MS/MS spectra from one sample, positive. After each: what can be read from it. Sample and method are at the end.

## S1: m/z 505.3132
mz[445.2923] = 100.0 [C25H42NaO5+]
mz[446.2956] = 27.6
mz[505.3114] = 18.9
mz[293.1712] = 14.6
mz[135.1165] = 14.2
mz[207.1007] = 10.0 [C10H16NaO3+]
mz[443.2772] = 8.5 [C25H40NaO5+]
mz[447.2986] = 6.6
mz[261.1831] = 5.7 [C15H26NaO2+]
mz[295.1521] = 4.4 [C14H24NaO5+]
mz[123.1169] = 4.3
mz[107.0857] = 4.2 [C8H11+]
mz[133.1014] = 4.0
mz[444.2767] = 3.9
mz[503.3046] = 3.9
mz[149.0977] = 3.8
mz[293.1323] = 3.8
mz[153.1291] = 3.7
mz[443.2419] = 3.4
mz[294.1743] = 3.3
mz[139.1137] = 3.2
mz[385.2367] = 2.9
What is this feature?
Ion C27H46NaO7+, likely [M+Na]+ of C27H46O7; structure open. Confidence 0.86. Observed at 6.3 min.

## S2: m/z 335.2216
mz[189.1644] = 100.0 [C14H21+]
mz[109.1021] = 56.9 [C8H13+]
mz[135.1174] = 46.8
mz[119.0864] = 45.5 [C9H11+]
mz[133.1011] = 42.9
mz[107.0859] = 41.1 [C8H11+]
mz[153.0908] = 33.7 [C9H13O2+]
mz[147.1180] = 32.9 [C11H15+]
mz[205.1234] = 27.5 [C13H17O2+]
mz[121.1013] = 27.4
mz[145.1018] = 26.0 [C11H13+]
mz[123.1173] = 26.0
mz[161.1325] = 25.0 [C12H17+]
mz[165.0923] = 20.4 [C10H13O2+]
mz[219.1378] = 20.4 [C14H19O2+]
mz[231.1376] = 18.2 [C15H19O2+]
mz[151.0766] = 17.9 [C9H11O2+]
mz[159.1171] = 17.3 [C12H15+]
mz[149.0950] = 15.6
mz[301.2167] = 15.6
mz[167.1069] = 15.5 [C10H15O2+]
mz[93.0710] = 14.4 [C7H9+]
What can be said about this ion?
Ion C20H31O4+, likely [M+H]+ of C20H30O4; structure open. Confidence 0.81. Observed at 6.5 min.

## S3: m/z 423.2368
mz[211.0949] = 100.0 [C9H16NaO4+]
mz[363.2153] = 66.6 [C19H32NaO5+]
mz[361.2341] = 42.2
mz[361.2011] = 26.0
mz[364.2170] = 16.5
mz[209.0803] = 14.8
mz[135.1168] = 12.5
mz[212.0982] = 11.9
mz[165.0906] = 11.7 [C10H13O2+]
mz[121.1019] = 9.2
mz[423.2375] = 7.8 [C21H36NaO7+ precursor]
mz[151.1116] = 7.7
mz[149.0956] = 7.3 [C10H13O+]
mz[362.2338] = 7.2
mz[107.0862] = 7.0 [C8H11+]
mz[360.2231] = 6.4
mz[421.2617] = 6.2
mz[193.0861] = 6.0 [C11H13O3+]
mz[362.2096] = 5.8
mz[163.0755] = 5.8 [C10H11O2+]
mz[153.0932] = 5.5
mz[123.1181] = 5.3
Identity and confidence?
Ion C21H36NaO7+, likely [M+Na]+ of C21H36O7; structure open. Confidence 0.84. Observed at 5.8 min.

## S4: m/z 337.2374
mz[135.1171] = 100.0
mz[139.1118] = 82.6 [C9H15O+]
mz[121.1013] = 81.9
mz[107.0859] = 64.5 [C8H11+]
mz[167.1071] = 54.4 [C10H15O2+]
mz[153.1272] = 29.8
mz[149.0959] = 29.2 [C10H13O+]
mz[93.0703] = 22.3 [C7H9+]
mz[109.1018] = 15.4 [C8H13+]
mz[95.0861] = 15.2 [C7H11+]
mz[107.0498] = 14.2 [C7H7O+]
mz[109.0654] = 12.9 [C7H9O+]
mz[123.1177] = 11.2
mz[185.1180] = 10.9 [C10H17O3+]
mz[123.0799] = 9.0 [C8H11O+]
mz[136.1199] = 8.7
mz[97.0656] = 8.7 [C6H9O+]
mz[105.0704] = 8.7 [C8H9+]
mz[151.1122] = 8.5
mz[133.1022] = 8.1
mz[131.0866] = 6.8 [C10H11+]
mz[177.0561] = 6.8 [C10H9O3+]
Which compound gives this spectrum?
Ion C20H33O4+, likely [M+H]+ of C20H32O4; structure open. Confidence 0.76. Observed at 6.0 min.

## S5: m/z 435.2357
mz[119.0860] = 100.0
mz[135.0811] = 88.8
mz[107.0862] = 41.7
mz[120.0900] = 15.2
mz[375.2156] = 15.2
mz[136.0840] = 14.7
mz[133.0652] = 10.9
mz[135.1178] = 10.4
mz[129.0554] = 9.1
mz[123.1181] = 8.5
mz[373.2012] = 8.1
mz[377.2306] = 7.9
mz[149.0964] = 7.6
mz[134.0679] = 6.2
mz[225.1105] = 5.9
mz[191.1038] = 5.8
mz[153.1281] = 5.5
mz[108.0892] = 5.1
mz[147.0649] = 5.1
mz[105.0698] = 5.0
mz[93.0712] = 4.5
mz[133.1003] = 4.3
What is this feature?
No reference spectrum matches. No confident formula. Neutral losses: C2H4O2 to 375.2156. Small ions: 149.0964 C10H13O+, 135.0811 C9H11O+, 129.0554 C6H9O3+, 119.0860 C9H11+, 107.0862 C8H11+. Observed at 6.3 min.

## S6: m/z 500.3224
mz[135.1172] = 100.0
mz[165.0907] = 64.1 [C10H13O2+]
mz[167.1066] = 55.4 [C10H15O2+]
mz[153.1285] = 50.8
mz[185.1187] = 41.3 [C10H17O3+]
mz[149.0968] = 39.2 [C10H13O+]
mz[139.1109] = 37.5
mz[183.1018] = 32.2 [C10H15O3+]
mz[107.0859] = 30.5 [C8H11+]
mz[147.0814] = 25.6 [C10H11O+]
mz[151.1115] = 22.0
mz[121.1016] = 16.8
mz[123.0829] = 16.6
mz[443.2778] = 15.6
mz[133.0999] = 14.8
mz[93.0705] = 14.6 [C7H9+]
mz[335.2229] = 13.1 [C20H31O4+]
mz[137.0957] = 12.9 [C9H13O+]
mz[127.0759] = 12.6 [C7H11O2+]
mz[154.1300] = 11.1
mz[136.1198] = 11.1
mz[444.2817] = 11.0
Annotation?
Ion C26H46NO8+, likely [M+NH4]+ of C26H42O8; structure open. Confidence 0.77. Observed at 6.1 min.

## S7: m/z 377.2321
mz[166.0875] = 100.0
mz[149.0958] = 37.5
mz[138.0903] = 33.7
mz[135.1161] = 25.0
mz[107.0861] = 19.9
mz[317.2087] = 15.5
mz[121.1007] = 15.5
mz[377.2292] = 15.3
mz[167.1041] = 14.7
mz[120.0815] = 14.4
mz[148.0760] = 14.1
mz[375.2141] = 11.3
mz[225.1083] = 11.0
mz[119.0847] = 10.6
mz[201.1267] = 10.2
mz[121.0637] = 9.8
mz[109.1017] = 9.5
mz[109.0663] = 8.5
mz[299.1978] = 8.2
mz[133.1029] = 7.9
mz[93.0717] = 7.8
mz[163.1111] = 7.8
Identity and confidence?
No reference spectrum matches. No confident formula. Small ions: 166.0875 C9H12NO2+, 120.0815 C8H10N+, 109.1017 C8H13+, 107.0861 C8H11+. Observed at 6.1 min.

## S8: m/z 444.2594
mz[135.1172] = 100.0
mz[127.0755] = 35.8 [C7H11O2+]
mz[155.0710] = 31.5 [C8H11O3+]
mz[93.0706] = 19.5 [C7H9+]
mz[173.0818] = 14.3 [C8H13O4+]
mz[107.0855] = 13.5 [C8H11+]
mz[136.1212] = 12.1
mz[195.0626] = 8.7
mz[109.0642] = 5.0 [C7H9O+]
mz[153.1275] = 5.0
mz[287.2369] = 4.6 [C20H31O+]
mz[255.0820] = 4.0
mz[151.1120] = 3.4
mz[128.0796] = 2.7
mz[269.2273] = 2.6
mz[91.0549] = 2.5
mz[156.0737] = 2.4
mz[329.1722] = 2.4
mz[121.1011] = 2.4
mz[119.0860] = 2.1
mz[123.1180] = 2.1
mz[149.0964] = 2.1
What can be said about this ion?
Ion C22H38NO8+, likely [M+NH4]+ of C22H34O8; structure open. Confidence 0.78. Observed at 6.3 min.

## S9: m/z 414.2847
mz[135.1172] = 100.0
mz[167.1062] = 43.4
mz[153.1270] = 37.6
mz[107.0858] = 32.8 [C8H11+]
mz[121.1012] = 31.6
mz[149.0960] = 25.0 [C10H13O+]
mz[357.2065] = 20.6
mz[139.1133] = 19.6
mz[93.0702] = 19.4 [C7H9+]
mz[123.1165] = 17.5
mz[359.2176] = 15.8
mz[133.1007] = 14.8
mz[95.0853] = 13.4 [C7H11+]
mz[151.1125] = 12.3
mz[109.0638] = 12.0
mz[109.1004] = 11.9
mz[355.1889] = 11.7
mz[319.2296] = 9.0
mz[165.0912] = 8.9 [C10H13O2+]
mz[136.1193] = 7.6
mz[273.2199] = 7.5
mz[301.2177] = 7.5 [C20H29O2+]
Identity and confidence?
Ion formula probably C22H40NO6+. This ion alone may not settle the call. Confidence 0.59. Observed at 6.1 min.

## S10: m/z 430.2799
mz[135.1172] = 100.0
mz[107.0861] = 25.5 [C8H11+]
mz[93.0706] = 21.2 [C7H9+]
mz[153.1279] = 20.3
mz[149.0972] = 16.9 [C10H13O+]
mz[151.1126] = 16.4
mz[136.1213] = 16.2
mz[167.1071] = 15.9 [C10H15O2+]
mz[141.0940] = 10.3
mz[109.1010] = 10.2 [C8H13+]
mz[137.0961] = 9.1 [C9H13O+]
mz[95.0850] = 9.0 [C7H11+]
mz[123.1169] = 8.9
mz[111.0811] = 8.7 [C7H11O+]
mz[133.1023] = 8.4
mz[165.0921] = 8.4 [C10H13O2+]
mz[95.0514] = 8.0
mz[121.1017] = 8.0
mz[105.0700] = 7.9 [C8H9+]
mz[109.0660] = 7.7 [C7H9O+]
mz[139.1127] = 7.6 [C9H15O+]
mz[119.0873] = 7.5
What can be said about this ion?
Ion C22H40NO7+, likely [M+NH4]+ of C22H36O7; structure open. Confidence 0.83. Observed at 6.4 min.

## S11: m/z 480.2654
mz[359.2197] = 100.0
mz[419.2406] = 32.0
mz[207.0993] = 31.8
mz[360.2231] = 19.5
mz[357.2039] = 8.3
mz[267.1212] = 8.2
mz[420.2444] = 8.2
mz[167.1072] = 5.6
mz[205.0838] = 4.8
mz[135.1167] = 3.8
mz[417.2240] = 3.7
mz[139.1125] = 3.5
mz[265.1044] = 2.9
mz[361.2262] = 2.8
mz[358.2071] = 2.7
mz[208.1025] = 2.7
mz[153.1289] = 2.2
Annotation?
Ion C24H40NaO8+, likely [M+Na]+ of C24H40O8; structure open. What was isolated is the M+1 isotope of that ion. Confidence 0.84. Observed at 6.0 min.

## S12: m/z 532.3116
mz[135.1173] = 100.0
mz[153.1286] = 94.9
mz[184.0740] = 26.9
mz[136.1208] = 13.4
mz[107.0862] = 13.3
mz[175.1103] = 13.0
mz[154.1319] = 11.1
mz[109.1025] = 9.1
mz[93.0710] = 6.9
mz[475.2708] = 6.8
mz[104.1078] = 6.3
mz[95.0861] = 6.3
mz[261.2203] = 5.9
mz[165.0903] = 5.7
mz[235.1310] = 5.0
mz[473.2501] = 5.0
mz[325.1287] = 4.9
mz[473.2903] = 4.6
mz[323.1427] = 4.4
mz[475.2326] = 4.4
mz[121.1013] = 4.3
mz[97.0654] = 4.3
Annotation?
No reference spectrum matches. No confident formula. Small ions: 107.0862 C8H11+, 104.1078 C5H14NO+, 95.0861 C7H11+. Observed at 6.0 min.

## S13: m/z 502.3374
mz[153.1276] = 100.0
mz[135.1177] = 97.1
mz[167.1077] = 86.7 [C10H15O2+]
mz[139.1124] = 50.1 [C9H15O+]
mz[121.1016] = 41.3
mz[183.1027] = 34.3 [C10H15O3+]
mz[107.0865] = 31.5 [C8H11+]
mz[149.0944] = 25.2
mz[185.1182] = 24.7 [C10H17O3+]
mz[334.2105] = 24.2
mz[133.1023] = 22.3
mz[168.1101] = 22.1
mz[136.1229] = 17.2
mz[271.1202] = 17.0 [C16H17NO3+•]
mz[109.1021] = 16.6 [C8H13+]
mz[445.2913] = 16.1
mz[165.0908] = 15.9 [C10H13O2+]
mz[443.2808] = 13.7
mz[151.1110] = 13.5
mz[443.2479] = 13.5
mz[93.0705] = 13.0 [C7H9+]
mz[123.0812] = 12.8 [C8H11O+]
What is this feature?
Ion C26H48NO8+, likely [M+NH4]+ of C26H44O8; structure open. Confidence 0.88. Observed at 5.9 min.

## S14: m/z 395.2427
mz[135.1173] = 100.0
mz[121.1009] = 60.4
mz[165.0912] = 57.8 [C10H13O2+]
mz[153.1268] = 53.7
mz[183.1019] = 50.3 [C10H15O3+]
mz[149.0968] = 44.5 [C10H13O+]
mz[167.1076] = 38.2 [C10H15O2+]
mz[123.0804] = 30.8 [C8H11O+]
mz[107.0854] = 30.2 [C8H11+]
mz[109.1016] = 28.1 [C8H13+]
mz[133.1018] = 27.1
mz[147.0803] = 25.6 [C10H11O+]
mz[123.1168] = 22.7
mz[181.0887] = 21.8
mz[95.0848] = 21.5 [C7H11+]
mz[93.0701] = 20.1 [C7H9+]
mz[139.1123] = 19.9 [C9H15O+]
mz[151.1136] = 17.7
mz[119.0851] = 16.4 [C9H11+]
mz[136.1207] = 14.1
mz[151.0780] = 13.0
mz[177.0895] = 12.9
Identity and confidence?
Ion C22H35O6+, likely [M+H]+ of C22H34O6; structure open. Confidence 0.84. Observed at 5.9 min.

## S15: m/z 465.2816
mz[343.2259] = 100.0 [C20H32NaO3+]
mz[345.2406] = 72.0 [C20H34NaO3+]
mz[403.2465] = 35.7 [C22H36NaO5+]
mz[344.2298] = 20.3
mz[346.2446] = 17.7
mz[405.2579] = 16.6
mz[463.3000] = 16.3
mz[135.1158] = 16.2
mz[149.0985] = 13.0
mz[463.2646] = 12.2
mz[107.0841] = 9.6
mz[255.0854] = 9.0 [C10H16NaO6+]
mz[225.1103] = 7.6 [C10H18NaO4+]
mz[404.2476] = 6.9
mz[121.1020] = 6.7
mz[151.1137] = 6.1
mz[462.2924] = 6.0
mz[342.2156] = 5.5
mz[465.2834] = 5.4 [C24H42NaO7+ precursor]
mz[195.0628] = 4.7 [C8H12NaO4+]
mz[147.0784] = 4.5 [C8H12NaO+]
mz[147.1165] = 4.4 [C11H15+]
What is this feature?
Ion C24H42NaO7+, likely [M+Na]+ of C24H42O7; structure open. Confidence 0.87. Observed at 6.2 min.

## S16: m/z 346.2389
mz[152.1081] = 100.0 [C9H14NO+]
mz[93.0703] = 64.8 [C7H9+]
mz[135.1174] = 29.9
mz[134.0968] = 28.1 [C9H12N+]
mz[107.0866] = 27.1 [C8H11+]
mz[163.0744] = 13.1
mz[91.0548] = 10.6 [C7H7+]
mz[149.0949] = 8.0
mz[344.2580] = 7.8
mz[151.1104] = 6.3
mz[151.0742] = 6.1
mz[147.0836] = 5.9
mz[95.0502] = 5.7 [C6H7O+]
mz[95.0836] = 5.5
mz[152.0694] = 5.4
mz[135.0829] = 5.2
mz[137.0618] = 5.1
mz[153.1297] = 4.9
mz[97.0678] = 4.7
mz[145.0982] = 4.7
mz[119.0878] = 4.6
mz[105.0449] = 4.3
Identity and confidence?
Ion formula probably C21H32NO3+. Confidence 0.85. Observed at 5.9 min.

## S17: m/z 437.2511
mz[375.2140] = 100.0 [C20H32NaO5+]
mz[377.2310] = 36.5 [C20H34NaO5+]
mz[376.2172] = 28.4
mz[225.1098] = 19.6 [C10H18NaO4+]
mz[435.2365] = 14.8
mz[135.1179] = 14.7
mz[133.1019] = 12.9
mz[317.1730] = 10.5 [C17H26NaO4+]
mz[357.2064] = 10.4
mz[378.2340] = 10.4
mz[223.0964] = 8.5 [C12H15O4+]
mz[121.1029] = 8.0
mz[163.0749] = 7.2 [C10H11O2+]
mz[181.0870] = 7.1 [C10H13O3+]
mz[149.0961] = 6.9 [C10H13O+]
mz[207.1004] = 6.9 [C10H16NaO3+]
mz[153.1253] = 6.4
mz[109.1010] = 6.3 [C8H13+]
mz[151.1114] = 5.7
mz[437.2503] = 5.6 [C22H38NaO7+ precursor]
mz[259.1318] = 4.7 [C14H20NaO3+]
mz[165.0906] = 4.6 [C10H13O2+]
What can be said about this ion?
Ion C22H38NaO7+, likely [M+Na]+ of C22H38O7; structure open. Confidence 0.75. Observed at 5.9 min.

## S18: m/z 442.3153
mz[135.1173] = 100.0
mz[151.1121] = 38.4
mz[153.1278] = 35.9
mz[149.0965] = 32.8 [C10H13O+]
mz[107.0854] = 32.0 [C8H11+]
mz[167.1074] = 31.8 [C10H15O2+]
mz[133.1015] = 30.1
mz[109.1007] = 29.8 [C8H13+]
mz[121.1010] = 27.8
mz[123.1173] = 23.3
mz[95.0864] = 21.8 [C7H11+]
mz[125.0971] = 16.8 [C8H13O+]
mz[139.1110] = 16.8
mz[319.2281] = 15.0
mz[179.1092] = 14.7
mz[105.0711] = 14.1 [C8H9+]
mz[165.0923] = 13.6 [C10H13O2+]
mz[153.0928] = 12.8
mz[136.1201] = 12.4
mz[147.1176] = 12.4 [C11H15+]
mz[137.0970] = 12.1 [C9H13O+]
mz[119.0853] = 12.0 [C9H11+]
Annotation?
Ion C24H44NO6+, likely [M+NH4]+ of C24H40O6; structure open. Confidence 0.80. Observed at 6.2 min.

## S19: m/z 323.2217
mz[135.1168] = 100.0
mz[107.0860] = 57.4 [C8H11+]
mz[153.0906] = 37.3 [C9H13O2+]
mz[153.1272] = 27.7
mz[93.0703] = 27.1 [C7H9+]
mz[127.0754] = 26.7 [C7H11O2+]
mz[109.1022] = 20.7 [C8H13+]
mz[105.0695] = 18.9 [C8H9+]
mz[125.0952] = 15.8
mz[123.1186] = 15.4
mz[136.1202] = 14.2
mz[91.0548] = 12.8 [C7H7+]
mz[123.0813] = 12.7 [C8H11O+]
mz[133.1010] = 12.3
mz[171.1032] = 11.3
mz[151.1131] = 10.5
mz[145.1020] = 10.4 [C11H13+]
mz[121.1014] = 10.0
mz[95.0871] = 9.7
mz[81.0714] = 9.6
mz[109.0661] = 9.2 [C7H9O+]
mz[149.0926] = 8.0
Which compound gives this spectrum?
Ion C19H31O4+, likely [M+H]+ of C19H30O4; structure open. Confidence 0.80. Observed at 5.8 min.

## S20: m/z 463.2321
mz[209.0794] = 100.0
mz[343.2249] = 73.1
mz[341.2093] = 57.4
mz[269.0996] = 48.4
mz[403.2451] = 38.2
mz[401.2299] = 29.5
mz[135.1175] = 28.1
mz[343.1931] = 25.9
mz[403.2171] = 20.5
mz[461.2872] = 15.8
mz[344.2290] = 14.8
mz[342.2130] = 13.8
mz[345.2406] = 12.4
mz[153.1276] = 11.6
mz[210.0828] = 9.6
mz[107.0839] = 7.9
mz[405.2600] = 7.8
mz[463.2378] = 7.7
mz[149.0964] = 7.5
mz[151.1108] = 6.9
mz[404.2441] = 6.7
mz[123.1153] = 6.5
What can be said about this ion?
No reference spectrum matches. No confident formula. Small ions: 149.0964 C10H13O+. Observed at 6.5 min.

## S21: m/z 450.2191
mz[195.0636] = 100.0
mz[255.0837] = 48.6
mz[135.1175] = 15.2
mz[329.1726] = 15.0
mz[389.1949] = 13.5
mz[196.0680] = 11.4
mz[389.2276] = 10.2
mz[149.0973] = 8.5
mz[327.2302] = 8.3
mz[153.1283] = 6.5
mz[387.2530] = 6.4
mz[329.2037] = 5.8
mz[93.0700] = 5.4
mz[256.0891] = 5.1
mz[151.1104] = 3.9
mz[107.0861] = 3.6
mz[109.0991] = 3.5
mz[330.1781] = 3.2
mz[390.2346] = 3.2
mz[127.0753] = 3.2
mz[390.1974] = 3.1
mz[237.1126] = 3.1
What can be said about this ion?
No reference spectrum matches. No confident formula. Small ions: 149.0973 C10H13O+, 93.0700 C7H9+. Observed at 6.3 min.

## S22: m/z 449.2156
mz[195.0634] = 100.0 [C8H12NaO4+]
mz[255.0838] = 47.4 [C10H16NaO6+]
mz[329.1736] = 24.7 [C18H26NaO4+]
mz[389.1951] = 23.1 [C20H30NaO6+]
mz[135.1171] = 15.1
mz[331.2262] = 9.6 [C19H32NaO3+]
mz[196.0658] = 8.5
mz[390.2009] = 7.9
mz[93.0705] = 7.6 [C7H9+]
mz[330.1776] = 7.2
mz[449.2189] = 6.0 [C22H34NaO8+ precursor]
mz[107.0858] = 5.8 [C8H11+]
mz[256.0876] = 5.7
mz[280.2618] = 5.6
mz[153.1286] = 5.5
mz[327.1968] = 5.1 [C21H27O3+]
mz[387.2205] = 4.8
mz[133.0660] = 4.7 [C9H9O+]
mz[139.1100] = 4.7 [C7H16NaO+]
mz[391.2440] = 4.6
mz[151.1139] = 4.2
mz[136.1214] = 4.1
What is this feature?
Ion formula probably C22H34NaO8+. Confidence 0.51. Observed at 6.3 min.

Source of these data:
Source given for the study: food metagenome
Acquired on: maXis
Study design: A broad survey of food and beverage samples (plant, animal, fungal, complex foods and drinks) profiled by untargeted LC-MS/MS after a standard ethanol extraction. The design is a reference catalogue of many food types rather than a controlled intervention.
This injection: extract: ethanol-water (19:1); setting: solid material, frozen; material: Cardamom_dried; method: C18 reverse phase UHPLC, ESI positive, Bruker maXis impact HD; food category: food_source_plant
Dataset: GFOP - Food - Beverage - Data set 1
Keywords: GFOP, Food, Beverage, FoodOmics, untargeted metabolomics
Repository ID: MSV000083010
